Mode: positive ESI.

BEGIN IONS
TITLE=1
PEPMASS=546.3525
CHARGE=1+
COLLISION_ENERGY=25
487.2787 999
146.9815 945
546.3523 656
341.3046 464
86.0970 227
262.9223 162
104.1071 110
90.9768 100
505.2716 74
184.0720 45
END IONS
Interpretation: Ion C26H54NNaO7P+, likely [M+Na]+ of C26H54NO7P; structure open. Likely class: Glycerophospholipids. Estimated probability 0.94. RT = 2.5 min.
Peak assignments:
  m/z 86.0970 C5H12N+
  m/z 104.1071 C5H14NO+
  m/z 146.9815 C2H5NaO4P+
  m/z 341.3046 C21H41O3+
  m/z 487.2787 C23H45NaO7P+
  m/z 546.3523 C26H54NNaO7P+ precursor

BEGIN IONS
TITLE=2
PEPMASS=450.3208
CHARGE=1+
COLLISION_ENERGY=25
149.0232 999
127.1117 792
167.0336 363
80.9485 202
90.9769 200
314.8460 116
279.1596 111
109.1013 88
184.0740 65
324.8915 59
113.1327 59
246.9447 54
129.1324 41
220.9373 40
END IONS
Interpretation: Tentative composition C26H44NO5+. Estimated probability 0.82. RT = 2.5 min.
Peak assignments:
  m/z 109.1013 C8H13+
  m/z 113.1327 C8H17+
  m/z 127.1117 C8H15O+
  m/z 149.0232 C8H5O3+
  m/z 167.0336 C8H7O4+
  m/z 279.1596 C16H23O4+

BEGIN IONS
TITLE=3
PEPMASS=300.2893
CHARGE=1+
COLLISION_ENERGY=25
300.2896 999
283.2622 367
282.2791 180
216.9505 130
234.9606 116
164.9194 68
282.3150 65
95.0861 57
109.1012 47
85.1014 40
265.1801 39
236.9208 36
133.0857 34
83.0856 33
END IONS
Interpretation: Composition C18H38NO2+; not identified further. RT = 2.5 min

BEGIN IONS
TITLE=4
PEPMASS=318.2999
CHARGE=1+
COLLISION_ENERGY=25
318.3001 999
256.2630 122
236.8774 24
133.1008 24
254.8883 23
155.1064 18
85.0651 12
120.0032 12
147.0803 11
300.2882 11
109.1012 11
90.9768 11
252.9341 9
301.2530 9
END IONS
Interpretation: Ion C18H40NO3+, likely [M+H]+ of C18H39NO3; structure open. Estimated probability 0.78. RT = 2.5 min.
Peak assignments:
  m/z 85.0651 C5H9O+
  m/z 109.1012 C8H13+
  m/z 133.1008 C10H13+
  m/z 155.1064 C9H15O2+
  m/z 256.2630 C16H34NO+
  m/z 318.3001 C18H40NO3+ precursor

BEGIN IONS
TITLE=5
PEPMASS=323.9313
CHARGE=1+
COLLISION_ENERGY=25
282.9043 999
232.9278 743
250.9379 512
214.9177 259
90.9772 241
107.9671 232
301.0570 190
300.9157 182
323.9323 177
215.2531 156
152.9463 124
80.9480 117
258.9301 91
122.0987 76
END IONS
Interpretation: Reads as inorganic or metal-containing ion. Estimated probability 0.80. RT = 2.5 min

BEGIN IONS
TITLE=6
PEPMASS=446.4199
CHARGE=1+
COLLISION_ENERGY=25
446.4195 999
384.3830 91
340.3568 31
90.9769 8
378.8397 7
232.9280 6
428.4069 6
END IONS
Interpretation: Ion C26H56NO4+, likely [M+H]+ of C26H55NO4; structure open. Estimated probability 0.73. RT = 2.5 min.
Candidates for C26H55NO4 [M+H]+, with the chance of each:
  0.46 CCCCCCCCCCCCCCCCCCN(CCOCCO)CCOCCO
  0.54 none of these
Peak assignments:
  m/z 340.3568 C22H46NO+
  m/z 384.3830 C24H50NO2+
  m/z 446.4195 C26H56NO4+ precursor

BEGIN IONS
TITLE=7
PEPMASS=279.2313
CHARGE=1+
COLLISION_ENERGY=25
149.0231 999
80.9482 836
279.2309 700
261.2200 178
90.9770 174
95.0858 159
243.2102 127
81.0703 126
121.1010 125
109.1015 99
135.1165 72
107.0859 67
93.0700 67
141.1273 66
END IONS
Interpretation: Composition C18H31O2+; not identified further. The spectrum may be mixed. RT = 2.5 min

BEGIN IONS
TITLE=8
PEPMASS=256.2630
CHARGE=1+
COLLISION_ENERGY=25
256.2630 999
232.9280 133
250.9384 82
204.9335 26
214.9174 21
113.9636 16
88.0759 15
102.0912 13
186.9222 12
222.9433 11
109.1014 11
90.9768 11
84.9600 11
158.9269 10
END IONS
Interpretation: Composition C16H34NO+; not identified further. A better scan would help confirm this. RT = 2.5 min

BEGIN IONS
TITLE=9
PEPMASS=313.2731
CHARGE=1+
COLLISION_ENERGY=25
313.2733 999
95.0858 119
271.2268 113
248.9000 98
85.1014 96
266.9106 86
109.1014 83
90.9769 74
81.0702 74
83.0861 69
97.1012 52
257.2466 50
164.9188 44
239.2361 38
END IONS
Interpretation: Likely the lipid MG 16:0 (C19H38O4, [M+H-H2O]+). Estimated probability 0.71. RT = 2.5 min.
Peak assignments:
  m/z 81.0702 C6H9+
  m/z 83.0861 C6H11+
  m/z 85.1014 C6H13+
  m/z 95.0858 C7H11+
  m/z 97.1012 C7H13+
  m/z 109.1014 C8H13+
  m/z 271.2268 C16H31O3+
  m/z 313.2733 C19H37O3+ precursor

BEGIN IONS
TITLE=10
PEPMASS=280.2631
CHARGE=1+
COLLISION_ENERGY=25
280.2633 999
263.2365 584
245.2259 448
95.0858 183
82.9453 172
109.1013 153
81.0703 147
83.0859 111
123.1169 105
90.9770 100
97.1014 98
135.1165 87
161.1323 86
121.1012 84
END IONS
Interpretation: Likely the lipid FA 18:2 amide (C18H33NO, [M+H]+). Estimated probability 0.76. RT = 2.5 min.
Peak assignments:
  m/z 81.0703 C6H9+
  m/z 83.0859 C6H11+
  m/z 95.0858 C7H11+
  m/z 97.1014 C7H13+
  m/z 109.1013 C8H13+
  m/z 121.1012 C9H13+
  m/z 123.1169 C9H15+
  m/z 135.1165 C10H15+
  m/z 245.2259 C18H29+
  m/z 263.2365 C18H31O+
  m/z 280.2633 C18H34NO+ precursor

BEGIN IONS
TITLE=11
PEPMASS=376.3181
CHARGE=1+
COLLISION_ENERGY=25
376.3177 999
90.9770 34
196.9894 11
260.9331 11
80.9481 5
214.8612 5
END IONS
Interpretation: Composition C22H43NNaO2+; not identified further. This ion alone may not settle the call. RT = 2.5 min

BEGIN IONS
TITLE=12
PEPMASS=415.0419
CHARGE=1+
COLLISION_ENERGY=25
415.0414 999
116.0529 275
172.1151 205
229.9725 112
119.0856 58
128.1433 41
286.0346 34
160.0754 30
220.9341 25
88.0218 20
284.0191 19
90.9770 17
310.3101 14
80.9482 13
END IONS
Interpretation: Fragments with one fitting formula: 160.0754 C10H10NO+, 128.1433 C8H18N+, 119.0856 C9H11+. RT = 2.5 min

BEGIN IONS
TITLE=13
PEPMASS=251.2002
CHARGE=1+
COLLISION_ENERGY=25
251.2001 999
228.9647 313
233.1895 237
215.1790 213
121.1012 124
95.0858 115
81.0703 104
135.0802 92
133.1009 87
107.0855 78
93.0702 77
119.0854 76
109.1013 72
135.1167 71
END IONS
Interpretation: Composition C16H27O2+; not identified further. Estimated probability 1.00. RT = 2.6 min.
Peak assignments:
  m/z 81.0703 C6H9+
  m/z 93.0702 C7H9+
  m/z 95.0858 C7H11+
  m/z 107.0855 C8H11+
  m/z 109.1013 C8H13+
  m/z 119.0854 C9H11+
  m/z 121.1012 C9H13+
  m/z 133.1009 C10H13+
  m/z 135.0802 C9H11O+
  m/z 135.1167 C10H15+
  m/z 215.1790 C16H23+
  m/z 233.1895 C16H25O+
  m/z 251.2001 C16H27O2+ precursor

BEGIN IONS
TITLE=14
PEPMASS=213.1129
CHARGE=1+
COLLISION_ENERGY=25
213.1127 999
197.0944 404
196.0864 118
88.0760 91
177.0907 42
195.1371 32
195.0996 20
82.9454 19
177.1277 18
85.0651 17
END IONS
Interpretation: Ion C12H13N4+, likely [M+H]+ of C12H12N4; structure open. Estimated probability 0.86. RT = 2.6 min.
Candidates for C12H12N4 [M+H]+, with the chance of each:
  0.13 carbazole-3,6,9-triamine, Nc1ccc2c(c1)c1cc(N)ccc1n2N
  0.10 carbazole-2,7,9-triamine, Nc1ccc2c3ccc(N)cc3n(N)c2c1
  0.05 5,10-dihydrophenazine-2,8-diamine, Nc1ccc2c(c1)Nc1cc(N)ccc1N2
  0.05 biphenylene-2,3,6,7-tetramine, Nc1cc2c(cc1N)-c1cc(N)c(N)cc1-2
  0.67 none of these
Peak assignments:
  m/z 196.0864 C12H10N3+
  m/z 197.0944 C12H11N3+•
  m/z 213.1127 C12H13N4+ precursor

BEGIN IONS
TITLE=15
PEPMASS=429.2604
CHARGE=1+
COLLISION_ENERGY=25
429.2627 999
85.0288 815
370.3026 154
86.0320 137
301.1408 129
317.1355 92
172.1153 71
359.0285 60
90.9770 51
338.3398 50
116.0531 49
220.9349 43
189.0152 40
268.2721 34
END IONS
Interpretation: Tentatively 1-O-dodecyl 2-O-(2-ethoxyethyl) benzene-1,2-dicarboxylate, CCCCCCCCCCCCOC(=O)c1ccccc1C(=O)OCCOCC or a related isomer (C24H38O5, [M+Na]+). This ion alone may not settle the call. Estimated probability 0.50. The spectrum may be mixed. RT = 2.6 min.
Peak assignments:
  m/z 85.0288 C4H5O2+
  m/z 189.0152 C8H6NaO4+
  m/z 301.1408 C16H22NaO4+
  m/z 317.1355 C16H22NaO5+
  m/z 429.2627 C24H38NaO5+ precursor

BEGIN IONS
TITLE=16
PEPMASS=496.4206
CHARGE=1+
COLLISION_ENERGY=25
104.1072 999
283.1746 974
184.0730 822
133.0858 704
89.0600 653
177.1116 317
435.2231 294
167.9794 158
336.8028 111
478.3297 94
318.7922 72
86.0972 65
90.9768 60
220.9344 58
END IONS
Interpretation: Fragments with one fitting formula: 133.0858 C6H13O3+, 104.1072 C5H14NO+, 89.0600 C4H9O2+. RT = 2.6 min

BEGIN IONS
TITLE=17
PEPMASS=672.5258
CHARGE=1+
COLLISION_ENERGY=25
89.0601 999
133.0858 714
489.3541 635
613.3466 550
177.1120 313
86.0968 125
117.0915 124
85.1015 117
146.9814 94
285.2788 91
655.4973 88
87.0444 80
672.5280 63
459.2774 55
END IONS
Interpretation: Ion C34H74NO11+, likely [M+NH4]+ of C34H70O11; structure open. Likely class: Organooxygen compounds. Estimated probability 0.85. RT = 2.6 min.
Candidates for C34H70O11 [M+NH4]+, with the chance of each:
  0.44 CCCCCCCCCCCCCCOCCOCCOCCOCCOCCOCCOCCOCCOCCOCCO
  0.56 none of these
Peak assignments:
  m/z 85.1015 C6H13+
  m/z 87.0444 C4H7O2+
  m/z 89.0601 C4H9O2+
  m/z 117.0915 C6H13O2+
  m/z 133.0858 C6H13O3+
  m/z 177.1120 C8H17O4+
  m/z 285.2788 C18H37O2+
  m/z 672.5280 C34H74NO11+ precursor

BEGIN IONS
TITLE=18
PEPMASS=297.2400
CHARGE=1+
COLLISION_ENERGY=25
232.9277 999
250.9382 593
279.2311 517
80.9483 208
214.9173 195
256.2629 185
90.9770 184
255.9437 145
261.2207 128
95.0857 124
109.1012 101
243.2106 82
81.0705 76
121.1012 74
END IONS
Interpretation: Losses from the precursor: H2O to 279.2311. Fragments with one fitting formula: 95.0857 C7H11+, 81.0705 C6H9+. The spectrum may be mixed. RT = 2.6 min

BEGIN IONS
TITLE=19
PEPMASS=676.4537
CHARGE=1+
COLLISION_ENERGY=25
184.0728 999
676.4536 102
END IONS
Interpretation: Ion C35H67NO9P+, likely [M+H]+ of C35H66NO9P; structure open. Estimated probability 0.87. RT = 2.6 min.
Peak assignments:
  m/z 184.0728 C5H15NO4P+
  m/z 676.4536 C35H67NO9P+ precursor

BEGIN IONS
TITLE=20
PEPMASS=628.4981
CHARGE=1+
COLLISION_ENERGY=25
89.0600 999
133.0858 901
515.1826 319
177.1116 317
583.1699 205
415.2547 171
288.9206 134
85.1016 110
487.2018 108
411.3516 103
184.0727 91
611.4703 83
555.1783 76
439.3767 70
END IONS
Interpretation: Tentatively CCCCCCCCCCCCCCOCCOCCOCCOCCOCCOCCOCCOCCOCCO or a related isomer (C32H66O10, [M+NH4]+). Likely class: Organooxygen compounds. Estimated probability 0.51. RT = 2.6 min.
Candidates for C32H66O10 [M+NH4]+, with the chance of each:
  0.40 CCCCCCCCCCCCCCOCCOCCOCCOCCOCCOCCOCCOCCOCCO
  0.60 none of these
Peak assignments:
  m/z 85.1016 C6H13+
  m/z 89.0600 C4H9O2+
  m/z 133.0858 C6H13O3+
  m/z 177.1116 C8H17O4+
  m/z 415.2547 C18H39O10+

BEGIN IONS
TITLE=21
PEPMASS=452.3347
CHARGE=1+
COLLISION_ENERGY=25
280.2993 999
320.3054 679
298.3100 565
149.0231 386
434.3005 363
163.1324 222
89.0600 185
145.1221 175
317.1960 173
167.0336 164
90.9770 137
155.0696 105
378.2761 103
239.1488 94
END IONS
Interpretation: Composition C26H46NO5+; not identified further. A better scan would help confirm this. Estimated probability 0.97. RT = 2.6 min.
Peak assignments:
  m/z 145.1221 C8H17O2+
  m/z 149.0231 C8H5O3+
  m/z 155.0696 C8H11O3+
  m/z 163.1324 C8H19O3+
  m/z 167.0336 C8H7O4+
  m/z 280.2993 C19H38N+
  m/z 298.3100 C19H40NO+
  m/z 378.2761 C23H38O4+•

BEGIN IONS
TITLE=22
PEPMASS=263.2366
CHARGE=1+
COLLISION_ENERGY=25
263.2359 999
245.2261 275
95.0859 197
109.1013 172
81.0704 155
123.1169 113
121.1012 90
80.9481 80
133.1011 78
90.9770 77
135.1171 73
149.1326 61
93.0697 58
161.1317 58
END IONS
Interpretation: Tentatively the lipid FA 18:2 (C18H32O2, [M+H-H2O]+). Estimated probability 0.67. RT = 2.6 min.
Peak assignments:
  m/z 81.0704 C6H9+
  m/z 93.0697 C7H9+
  m/z 95.0859 C7H11+
  m/z 109.1013 C8H13+
  m/z 121.1012 C9H13+
  m/z 123.1169 C9H15+
  m/z 133.1011 C10H13+
  m/z 135.1171 C10H15+
  m/z 149.1326 C11H17+
  m/z 161.1317 C12H17+
  m/z 245.2261 C18H29+
  m/z 263.2359 C18H31O+ precursor

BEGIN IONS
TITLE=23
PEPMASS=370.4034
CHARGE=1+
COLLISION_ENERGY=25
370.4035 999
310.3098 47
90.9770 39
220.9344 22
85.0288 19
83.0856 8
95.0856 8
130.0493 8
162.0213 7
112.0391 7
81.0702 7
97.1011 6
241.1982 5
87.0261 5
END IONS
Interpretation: Fragments with one fitting formula: 112.0391 C5H6NO2+, 97.1011 C7H13+, 95.0856 C7H11+, 85.0288 C4H5O2+, 83.0856 C6H11+, 81.0702 C6H9+. RT = 2.6 min

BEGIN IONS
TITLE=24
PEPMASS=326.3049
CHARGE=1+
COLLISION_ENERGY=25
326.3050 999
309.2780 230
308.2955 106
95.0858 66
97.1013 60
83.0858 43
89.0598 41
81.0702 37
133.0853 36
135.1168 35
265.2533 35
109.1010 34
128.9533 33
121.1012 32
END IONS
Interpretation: Composition C20H40NO2+; not identified further. Likely class: Organonitrogen compounds. Estimated probability 1.00. RT = 2.6 min.
Peak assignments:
  m/z 81.0702 C6H9+
  m/z 83.0858 C6H11+
  m/z 95.0858 C7H11+
  m/z 97.1013 C7H13+
  m/z 109.1010 C8H13+
  m/z 121.1012 C9H13+
  m/z 135.1168 C10H15+
  m/z 265.2533 C18H33O+
  m/z 308.2955 C20H38NO+
  m/z 326.3050 C20H40NO2+ precursor

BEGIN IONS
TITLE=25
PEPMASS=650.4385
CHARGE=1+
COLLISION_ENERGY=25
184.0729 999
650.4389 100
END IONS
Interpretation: Likely the lipid PC 25:1;O (C33H64NO9P, [M+H]+). Estimated probability 0.73. RT = 2.6 min.
Peak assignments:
  m/z 184.0729 C5H15NO4P+
  m/z 650.4389 C33H65NO9P+ precursor

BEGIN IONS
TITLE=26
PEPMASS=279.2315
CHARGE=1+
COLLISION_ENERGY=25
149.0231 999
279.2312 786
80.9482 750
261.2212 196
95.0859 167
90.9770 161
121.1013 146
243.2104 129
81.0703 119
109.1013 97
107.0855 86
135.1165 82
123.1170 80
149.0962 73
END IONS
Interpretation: Composition C18H31O2+; not identified further. The spectrum may be mixed. RT = 2.6 min

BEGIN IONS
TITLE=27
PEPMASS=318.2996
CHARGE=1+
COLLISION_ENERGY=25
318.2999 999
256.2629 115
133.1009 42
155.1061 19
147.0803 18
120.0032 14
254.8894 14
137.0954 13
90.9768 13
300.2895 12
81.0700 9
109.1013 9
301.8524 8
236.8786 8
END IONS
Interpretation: Ion C18H40NO3+, likely [M+H]+ of C18H39NO3; structure open. Estimated probability 0.80. RT = 2.6 min.
Peak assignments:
  m/z 81.0700 C6H9+
  m/z 109.1013 C8H13+
  m/z 133.1009 C10H13+
  m/z 137.0954 C9H13O+
  m/z 155.1061 C9H15O2+
  m/z 256.2629 C16H34NO+
  m/z 300.2895 C18H38NO2+
  m/z 318.2999 C18H40NO3+ precursor

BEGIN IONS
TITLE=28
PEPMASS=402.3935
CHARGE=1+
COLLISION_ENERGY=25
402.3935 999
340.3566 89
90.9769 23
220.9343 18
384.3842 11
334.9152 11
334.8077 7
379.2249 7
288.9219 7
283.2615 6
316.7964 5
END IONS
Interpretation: Composition C24H52NO3+; not identified further. A better scan would help confirm this. Estimated probability 0.95. RT = 2.6 min.
Candidates, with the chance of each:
  0.10 2-[2-(2-hydroxyethoxy)ethyl-octadecylamino]ethanol, CCCCCCCCCCCCCCCCCCN(CCO)CCOCCO as [M+H]+
  0.07 tris(2-hydroxyethyl)-octadecylazanium, CCCCCCCCCCCCCCCCCC[N+](CCO)(CCO)CCO as [M]+
  0.03 CCCCCCCCCCCCCCCCCC[N+](CO)(CCO)CCCO as [M]+
  0.80 none of these
Peak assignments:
  m/z 340.3566 C22H46NO+
  m/z 384.3842 C24H50NO2+
  m/z 402.3935 C24H52NO3+ precursor

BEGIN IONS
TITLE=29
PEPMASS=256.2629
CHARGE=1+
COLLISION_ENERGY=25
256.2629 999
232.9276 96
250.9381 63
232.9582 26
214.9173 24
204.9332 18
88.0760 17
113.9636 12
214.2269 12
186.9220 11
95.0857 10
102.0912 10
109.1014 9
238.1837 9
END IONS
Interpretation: Composition C16H34NO+; not identified further. A better scan would help confirm this. RT = 2.6 min

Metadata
Organism: Homo sapiens
Instrument: ABI Sciex 6600 TripleTOF
Run details: material: Cultured cells; strain: PLC/PRF/5 (PLC) hepatocellular carcinoma cell line; genotype: wild type; chromatography: HILIC; ACQUITY UPLC BEH Amide (100 x 2.1mm,1.7um)
Dataset: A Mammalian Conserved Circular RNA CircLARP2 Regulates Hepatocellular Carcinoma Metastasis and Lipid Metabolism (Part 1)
